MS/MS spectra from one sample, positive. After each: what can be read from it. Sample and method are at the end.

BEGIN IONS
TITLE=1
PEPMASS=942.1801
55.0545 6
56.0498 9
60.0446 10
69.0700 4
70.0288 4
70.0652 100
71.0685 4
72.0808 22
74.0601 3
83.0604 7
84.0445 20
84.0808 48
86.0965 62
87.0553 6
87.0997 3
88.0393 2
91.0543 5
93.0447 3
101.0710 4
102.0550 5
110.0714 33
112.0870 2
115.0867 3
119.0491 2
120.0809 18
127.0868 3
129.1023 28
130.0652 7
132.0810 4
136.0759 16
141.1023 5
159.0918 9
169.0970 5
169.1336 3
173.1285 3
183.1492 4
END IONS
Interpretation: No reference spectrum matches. No confident formula. By mass alone: 129.1023 C6H13N2O+, 110.0714 C5H8N3+, 86.0965 C5H12N+, 84.0808 C5H10N+, 70.0652 C4H8N+. Commonly read as 110.0714 (histidine immonium), 86.0965 (leucine or isoleucine immonium), 84.0808 (lysine or pipecolate immonium), though other structures fit. Eluted at 295 s.

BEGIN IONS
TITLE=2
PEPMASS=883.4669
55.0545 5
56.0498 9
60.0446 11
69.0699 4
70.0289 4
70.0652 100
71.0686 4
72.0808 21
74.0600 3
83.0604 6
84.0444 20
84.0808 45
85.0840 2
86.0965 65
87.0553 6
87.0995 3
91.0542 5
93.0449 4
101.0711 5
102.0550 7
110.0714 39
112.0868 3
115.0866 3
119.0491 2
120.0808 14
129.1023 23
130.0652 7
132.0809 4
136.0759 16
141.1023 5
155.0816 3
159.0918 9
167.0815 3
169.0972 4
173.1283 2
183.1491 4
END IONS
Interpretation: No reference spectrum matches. No confident formula. By mass alone: 129.1023 C6H13N2O+, 110.0714 C5H8N3+, 86.0965 C5H12N+, 84.0808 C5H10N+, 70.0652 C4H8N+. Commonly read as 110.0714 (histidine immonium), 86.0965 (leucine or isoleucine immonium), 84.0808 (lysine or pipecolate immonium), though other structures fit. Eluted at 296 s.

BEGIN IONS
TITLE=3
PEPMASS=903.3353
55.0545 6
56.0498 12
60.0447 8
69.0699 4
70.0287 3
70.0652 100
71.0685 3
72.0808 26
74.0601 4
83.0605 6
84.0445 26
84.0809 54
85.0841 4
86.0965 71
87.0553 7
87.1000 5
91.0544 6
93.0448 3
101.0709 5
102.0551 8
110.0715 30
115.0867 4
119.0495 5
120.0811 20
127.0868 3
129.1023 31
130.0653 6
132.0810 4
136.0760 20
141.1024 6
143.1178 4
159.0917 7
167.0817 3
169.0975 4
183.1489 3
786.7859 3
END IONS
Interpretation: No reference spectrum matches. No confident formula. By mass alone: 129.1023 C6H13N2O+, 110.0715 C5H8N3+, 86.0965 C5H12N+, 84.0809 C5H10N+, 70.0652 C4H8N+. Commonly read as 110.0715 (histidine immonium), 86.0965 (leucine or isoleucine immonium), 84.0809 (lysine or pipecolate immonium), though other structures fit. Eluted at 294 s.

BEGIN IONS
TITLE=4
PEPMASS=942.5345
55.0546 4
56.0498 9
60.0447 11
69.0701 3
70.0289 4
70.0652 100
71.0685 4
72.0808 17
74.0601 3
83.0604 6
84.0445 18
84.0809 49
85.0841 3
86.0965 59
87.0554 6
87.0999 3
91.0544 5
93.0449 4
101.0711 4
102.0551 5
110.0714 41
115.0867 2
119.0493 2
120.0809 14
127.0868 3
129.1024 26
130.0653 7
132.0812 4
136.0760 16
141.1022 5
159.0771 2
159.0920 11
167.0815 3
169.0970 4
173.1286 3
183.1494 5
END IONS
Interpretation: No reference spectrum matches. No confident formula. By mass alone: 129.1024 C6H13N2O+, 110.0714 C5H8N3+, 86.0965 C5H12N+, 84.0809 C5H10N+, 70.0652 C4H8N+. Commonly read as 110.0714 (histidine immonium), 86.0965 (leucine or isoleucine immonium), 84.0809 (lysine or pipecolate immonium), though other structures fit. Eluted at 294 s.

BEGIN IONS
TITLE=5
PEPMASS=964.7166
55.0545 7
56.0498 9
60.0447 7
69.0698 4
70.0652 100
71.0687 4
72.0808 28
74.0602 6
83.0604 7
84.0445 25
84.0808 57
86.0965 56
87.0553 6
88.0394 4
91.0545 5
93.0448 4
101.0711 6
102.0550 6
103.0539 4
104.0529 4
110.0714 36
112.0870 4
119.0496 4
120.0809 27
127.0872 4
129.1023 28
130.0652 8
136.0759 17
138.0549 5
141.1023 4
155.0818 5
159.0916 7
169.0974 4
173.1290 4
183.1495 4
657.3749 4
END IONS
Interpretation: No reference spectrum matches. No confident formula. By mass alone: 129.1023 C6H13N2O+, 110.0714 C5H8N3+, 86.0965 C5H12N+, 84.0808 C5H10N+, 70.0652 C4H8N+. Commonly read as 110.0714 (histidine immonium), 86.0965 (leucine or isoleucine immonium), 84.0808 (lysine or pipecolate immonium), though other structures fit. Eluted at 295 s.

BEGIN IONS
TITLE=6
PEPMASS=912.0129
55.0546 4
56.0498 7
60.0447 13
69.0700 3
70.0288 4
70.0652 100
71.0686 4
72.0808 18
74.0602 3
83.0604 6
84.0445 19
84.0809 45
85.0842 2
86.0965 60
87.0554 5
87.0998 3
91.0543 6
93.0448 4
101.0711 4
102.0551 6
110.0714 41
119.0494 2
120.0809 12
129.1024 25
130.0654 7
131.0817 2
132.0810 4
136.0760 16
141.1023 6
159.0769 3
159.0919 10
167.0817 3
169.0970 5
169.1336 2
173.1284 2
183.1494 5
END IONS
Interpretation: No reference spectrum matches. No confident formula. By mass alone: 129.1024 C6H13N2O+, 110.0714 C5H8N3+, 86.0965 C5H12N+, 84.0809 C5H10N+, 70.0652 C4H8N+. Commonly read as 110.0714 (histidine immonium), 86.0965 (leucine or isoleucine immonium), 84.0809 (lysine or pipecolate immonium), though other structures fit. Eluted at 294 s.

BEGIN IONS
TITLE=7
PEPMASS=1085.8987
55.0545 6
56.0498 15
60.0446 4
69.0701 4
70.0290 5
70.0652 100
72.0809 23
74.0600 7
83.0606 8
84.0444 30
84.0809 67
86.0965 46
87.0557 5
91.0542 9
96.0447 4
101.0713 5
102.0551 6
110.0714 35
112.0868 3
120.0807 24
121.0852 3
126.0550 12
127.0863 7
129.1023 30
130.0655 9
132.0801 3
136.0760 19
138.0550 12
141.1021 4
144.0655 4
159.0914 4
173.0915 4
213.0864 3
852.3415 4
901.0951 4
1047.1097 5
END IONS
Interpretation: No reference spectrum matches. No confident formula. By mass alone: 129.1023 C6H13N2O+, 110.0714 C5H8N3+, 86.0965 C5H12N+, 84.0809 C5H10N+, 70.0652 C4H8N+. Commonly read as 110.0714 (histidine immonium), 86.0965 (leucine or isoleucine immonium), 84.0809 (lysine or pipecolate immonium), though other structures fit. Eluted at 295 s.

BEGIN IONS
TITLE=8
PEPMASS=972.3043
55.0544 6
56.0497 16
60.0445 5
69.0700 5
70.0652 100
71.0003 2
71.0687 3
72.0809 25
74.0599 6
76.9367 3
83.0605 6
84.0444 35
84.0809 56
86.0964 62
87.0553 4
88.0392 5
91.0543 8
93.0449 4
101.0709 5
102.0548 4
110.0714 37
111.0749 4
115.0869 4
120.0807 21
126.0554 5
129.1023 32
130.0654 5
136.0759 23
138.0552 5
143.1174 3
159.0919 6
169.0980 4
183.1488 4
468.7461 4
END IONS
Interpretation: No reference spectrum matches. No confident formula. By mass alone: 110.0714 C5H8N3+, 86.0964 C5H12N+, 84.0809 C5H10N+, 84.0444 C4H6NO+, 70.0652 C4H8N+. Commonly read as 110.0714 (histidine immonium), 86.0964 (leucine or isoleucine immonium), 84.0809 (lysine or pipecolate immonium), though other structures fit. Eluted at 295 s.

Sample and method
Organism or sample type: Mus musculus
Mass spectrometer: Q Exactive
Study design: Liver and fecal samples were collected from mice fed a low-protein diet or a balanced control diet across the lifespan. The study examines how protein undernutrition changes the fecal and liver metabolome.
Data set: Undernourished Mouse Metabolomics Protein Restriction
